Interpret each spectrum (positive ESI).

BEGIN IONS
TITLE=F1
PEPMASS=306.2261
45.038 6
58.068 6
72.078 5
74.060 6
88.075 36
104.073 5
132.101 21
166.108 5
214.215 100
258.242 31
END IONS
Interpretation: Fragments with one fitting formula: 88.075 C4H10NO+, 74.060 C3H8NO+. Formula candidates: C15H32NO5+, score 0.60. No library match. Retention time: 5.0 min.

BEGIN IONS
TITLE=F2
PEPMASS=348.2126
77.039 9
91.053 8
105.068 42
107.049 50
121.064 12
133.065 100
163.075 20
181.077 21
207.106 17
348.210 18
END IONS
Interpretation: Best ion formula, uncertain: C20H30NO4+. Retention time: 5.0 min.

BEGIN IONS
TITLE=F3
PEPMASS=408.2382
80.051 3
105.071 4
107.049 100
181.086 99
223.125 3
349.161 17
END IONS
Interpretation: Assigned ions: 181.086 C10H13O3+, 107.049 C7H7O+. Best ion formula, uncertain: C22H34NO6+. Retention time: 5.0 min.

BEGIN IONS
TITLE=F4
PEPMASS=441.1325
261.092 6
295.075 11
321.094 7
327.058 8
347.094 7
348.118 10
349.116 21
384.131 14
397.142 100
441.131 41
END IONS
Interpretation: Mass differences fit CO2 to 397.142, C6H10O4 to 295.075. Formula candidates: C19H25N2O8S+, score 0.09. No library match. Retention time: 5.0 min.

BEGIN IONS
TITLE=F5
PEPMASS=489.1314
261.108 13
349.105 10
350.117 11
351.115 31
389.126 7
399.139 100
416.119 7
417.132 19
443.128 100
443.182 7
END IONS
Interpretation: Mass differences fit CH2O2 to 443.128. Formula candidates: C23H25N2O8S+, score 0.42. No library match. Retention time: 5.0 min.

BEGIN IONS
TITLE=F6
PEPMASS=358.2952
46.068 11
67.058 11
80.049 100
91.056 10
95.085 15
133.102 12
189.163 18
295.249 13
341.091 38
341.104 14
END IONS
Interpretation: Best ion formula, uncertain: C20H40NO4+. This spectrum alone may not be enough to confirm it. Retention time: 5.1 min.

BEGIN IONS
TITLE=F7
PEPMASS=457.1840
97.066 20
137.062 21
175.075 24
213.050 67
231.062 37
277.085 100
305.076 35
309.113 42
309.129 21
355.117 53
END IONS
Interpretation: Best ion formula, uncertain: C25H29O8+. A better scan would help confirm this. Retention time: 5.2 min.

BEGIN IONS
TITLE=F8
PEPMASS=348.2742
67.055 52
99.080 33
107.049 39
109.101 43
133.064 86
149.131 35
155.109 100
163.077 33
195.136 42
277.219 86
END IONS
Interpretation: Fragment formulas: 277.219 C18H29O2+, 163.077 C10H11O2+, 133.064 C9H9O+, 109.101 C8H13+, 107.049 C7H7O+, 67.055 C5H7+. Best ion formula, uncertain: C18H38NO5+. Class: Fatty Acyls. Retention time: 5.2 min.

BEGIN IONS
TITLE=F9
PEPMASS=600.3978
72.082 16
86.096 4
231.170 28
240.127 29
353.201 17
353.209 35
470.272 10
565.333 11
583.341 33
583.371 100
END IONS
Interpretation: Mass differences fit NH3 to 583.371. Fragments with one fitting formula: 72.082 C4H10N+. No confident formula. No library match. Retention time: 5.4 min.

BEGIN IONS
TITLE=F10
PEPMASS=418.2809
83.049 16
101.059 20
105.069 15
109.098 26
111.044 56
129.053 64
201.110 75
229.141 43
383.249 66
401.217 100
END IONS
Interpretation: No confident formula. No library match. Retention time: 5.4 min.

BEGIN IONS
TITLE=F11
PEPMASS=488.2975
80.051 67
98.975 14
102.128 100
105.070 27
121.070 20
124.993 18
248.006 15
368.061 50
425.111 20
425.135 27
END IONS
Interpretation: Fragments with one fitting formula: 105.070 C8H9+, 102.128 C6H16N+, 80.051 C5H6N+. No confident formula. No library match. Retention time: 5.4 min.

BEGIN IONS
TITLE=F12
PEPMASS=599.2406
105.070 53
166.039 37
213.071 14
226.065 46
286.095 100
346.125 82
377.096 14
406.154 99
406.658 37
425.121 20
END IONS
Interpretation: Fragments with one fitting formula: 105.070 C8H9+. Formula candidates: C34H35N2O8+, score 0.08. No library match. Retention time: 5.4 min.

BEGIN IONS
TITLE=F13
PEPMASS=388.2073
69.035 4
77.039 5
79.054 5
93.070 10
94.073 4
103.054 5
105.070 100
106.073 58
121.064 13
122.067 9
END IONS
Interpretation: Formula candidates: C17H30N3O7+, score 0.08. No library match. Retention time: 5.5 min.

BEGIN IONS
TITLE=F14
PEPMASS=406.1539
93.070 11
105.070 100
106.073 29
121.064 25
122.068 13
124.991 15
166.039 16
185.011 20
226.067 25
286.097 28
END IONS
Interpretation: Fragments with one fitting formula: 105.070 C8H9+, 93.070 C7H9+. No confident formula. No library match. Retention time: 5.5 min.

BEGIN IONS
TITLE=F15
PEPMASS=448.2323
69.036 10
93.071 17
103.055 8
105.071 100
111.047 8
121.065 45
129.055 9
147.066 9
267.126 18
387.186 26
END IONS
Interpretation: Fragments with one fitting formula: 103.055 C8H7+, 93.071 C7H9+. No confident formula. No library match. Retention time: 5.5 min.

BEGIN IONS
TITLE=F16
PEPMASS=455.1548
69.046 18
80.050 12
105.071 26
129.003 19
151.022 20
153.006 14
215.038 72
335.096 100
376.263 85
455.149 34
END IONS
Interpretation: Fragments with one fitting formula: 80.050 C5H6N+, 69.046 C3H5N2+. No confident formula. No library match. Retention time: 5.5 min.

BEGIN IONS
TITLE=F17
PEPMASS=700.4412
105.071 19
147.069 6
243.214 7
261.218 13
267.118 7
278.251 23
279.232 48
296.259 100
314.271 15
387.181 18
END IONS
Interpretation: No confident formula. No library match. Retention time: 5.5 min.

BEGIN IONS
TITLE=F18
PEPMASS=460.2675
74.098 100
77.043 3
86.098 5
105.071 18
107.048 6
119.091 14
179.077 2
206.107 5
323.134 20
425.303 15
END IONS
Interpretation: Fragments with one fitting formula: 86.098 C5H12N+, 74.098 C4H12N+. No confident formula. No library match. Retention time: 5.5 min.

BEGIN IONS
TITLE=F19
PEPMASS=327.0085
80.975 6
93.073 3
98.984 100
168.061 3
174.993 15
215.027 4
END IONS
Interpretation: Best ion formula, uncertain: C9H19Cl3O4P+. Retention time: 5.5 min.

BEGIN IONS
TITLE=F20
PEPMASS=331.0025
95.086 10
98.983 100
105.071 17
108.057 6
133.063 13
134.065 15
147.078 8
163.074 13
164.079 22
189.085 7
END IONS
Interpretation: Fragments with one fitting formula: 105.071 C8H9+, 95.086 C7H11+. No confident formula. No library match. Retention time: 5.6 min.

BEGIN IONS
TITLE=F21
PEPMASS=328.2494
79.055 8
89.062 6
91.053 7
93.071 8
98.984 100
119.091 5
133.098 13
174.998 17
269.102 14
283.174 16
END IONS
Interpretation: Best ion formula, uncertain: C18H34NO4+. A better scan would help confirm this. Some main peaks are unassigned, so the spectrum may be mixed. Retention time: 5.6 min.

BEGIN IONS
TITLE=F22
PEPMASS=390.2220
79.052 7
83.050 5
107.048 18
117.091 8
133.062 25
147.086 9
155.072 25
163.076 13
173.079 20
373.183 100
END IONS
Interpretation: Formula candidates: C17H32N3O7+, score 0.09. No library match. Retention time: 5.6 min.

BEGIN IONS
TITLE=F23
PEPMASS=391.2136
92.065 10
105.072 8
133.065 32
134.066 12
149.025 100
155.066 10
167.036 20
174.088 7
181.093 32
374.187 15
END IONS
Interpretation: Mass differences fit NH3 to 374.187. No confident formula. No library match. Retention time: 5.6 min.

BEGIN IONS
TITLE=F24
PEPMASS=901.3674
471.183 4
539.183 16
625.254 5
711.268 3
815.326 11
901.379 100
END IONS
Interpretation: Tentatively CC(O)CC(=O)OC(C)CC(=O)OC(C)CC(=O)OC(C)CC(=O)OC(C)CC(=O)OC(C)CC(=O)OC(C)CC(=O)OC(C)CC(=O)OC(C)CC(=O)OC(C)CC(=O)O (C40H62O21, [M+Na]+). Another ion of the same compound would help confirm this. Retention time: 5.6 min.

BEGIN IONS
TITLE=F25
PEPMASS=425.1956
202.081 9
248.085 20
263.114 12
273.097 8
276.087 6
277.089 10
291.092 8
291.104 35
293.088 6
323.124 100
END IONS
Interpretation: The ion is C25H29O6+. A better scan would help confirm this. Retention time: 5.7 min.

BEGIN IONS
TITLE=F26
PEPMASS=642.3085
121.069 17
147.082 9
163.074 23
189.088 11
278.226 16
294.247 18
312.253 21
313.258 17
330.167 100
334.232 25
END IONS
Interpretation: No confident formula. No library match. Retention time: 5.7 min.

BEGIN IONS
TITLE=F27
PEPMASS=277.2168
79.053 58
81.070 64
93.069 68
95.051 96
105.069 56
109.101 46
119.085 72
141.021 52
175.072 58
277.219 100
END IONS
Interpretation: Fragments with one fitting formula: 81.070 C6H9+. No confident formula. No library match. Retention time: 5.7 min.

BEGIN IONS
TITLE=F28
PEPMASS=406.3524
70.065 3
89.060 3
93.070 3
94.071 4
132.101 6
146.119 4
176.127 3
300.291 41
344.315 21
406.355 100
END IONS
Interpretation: Peaks explained: 344.315 C20H42NO3+, 300.291 C18H38NO2+. [M+H]+ of C22H47NO5; a weak lead is CCCCCCCCCCCCN(CCOCCO)CCOCCOCCO or something close to it. Retention time: 5.7 min.
Chance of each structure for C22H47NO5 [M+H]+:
  CCCCCCCCCCCCN(CCOCCO)CCOCCOCCO (0.64)
  something else (0.36)

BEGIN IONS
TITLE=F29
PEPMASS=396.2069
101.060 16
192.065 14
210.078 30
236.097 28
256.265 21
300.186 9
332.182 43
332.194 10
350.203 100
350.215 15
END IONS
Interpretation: Mass differences fit CH2O2 to 350.203. No confident formula. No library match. Retention time: 5.7 min.

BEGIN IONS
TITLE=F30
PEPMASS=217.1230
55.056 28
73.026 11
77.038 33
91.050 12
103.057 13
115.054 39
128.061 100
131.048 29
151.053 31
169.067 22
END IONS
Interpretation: C14H17O2+; most likely C14H16O2 as [M+H]+. No structure assigned. Retention time: 5.7 min.

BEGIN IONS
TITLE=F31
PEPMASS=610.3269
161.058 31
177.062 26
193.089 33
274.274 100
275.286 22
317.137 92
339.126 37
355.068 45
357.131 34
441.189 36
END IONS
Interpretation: Best ion formula, uncertain: C31H48NO11+. Retention time: 5.7 min.

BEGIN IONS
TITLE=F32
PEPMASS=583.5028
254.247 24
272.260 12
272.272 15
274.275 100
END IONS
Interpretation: Formula candidates: C34H67N2O5+, score 0.26. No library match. Retention time: 5.8 min.

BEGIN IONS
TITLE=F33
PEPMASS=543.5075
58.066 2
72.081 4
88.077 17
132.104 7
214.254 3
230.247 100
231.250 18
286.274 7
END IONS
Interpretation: [M+H]+ of C32H66N2O4; a weak lead is 7,16-didecyl-1,4,10,13-tetraoxa-7,16-diazacyclooctadecane, CCCCCCCCCCN1CCOCCOCCN(CCCCCCCCCC)CCOCCOCC1 or something close to it. Retention time: 5.9 min.
Chance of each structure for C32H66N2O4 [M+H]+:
  7,16-didecyl-1,4,10,13-tetraoxa-7,16-diazacyclooctadecane, CCCCCCCCCCN1CCOCCOCCN(CCCCCCCCCC)CCOCCOCC1 (0.65)
  something else (0.35)

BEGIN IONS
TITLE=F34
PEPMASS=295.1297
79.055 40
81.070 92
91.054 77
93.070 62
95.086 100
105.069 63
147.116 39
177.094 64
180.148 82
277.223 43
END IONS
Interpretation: Fragments with one fitting formula: 95.086 C7H11+, 93.070 C7H9+, 81.070 C6H9+, 79.055 C6H7+. No confident formula. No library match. Retention time: 5.9 min.

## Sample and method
Source given for the study: unidentified soil organisms
Instrument: TripleTOF 5600
Study design: Untargeted metabolomics of soil samples was used to study how soil metabolites change under different nitrogen deposition conditions.
Material: soil
Method: positive mode, TripleTOF 5600
Dataset: Nitrogen deposition soil samples
Accession: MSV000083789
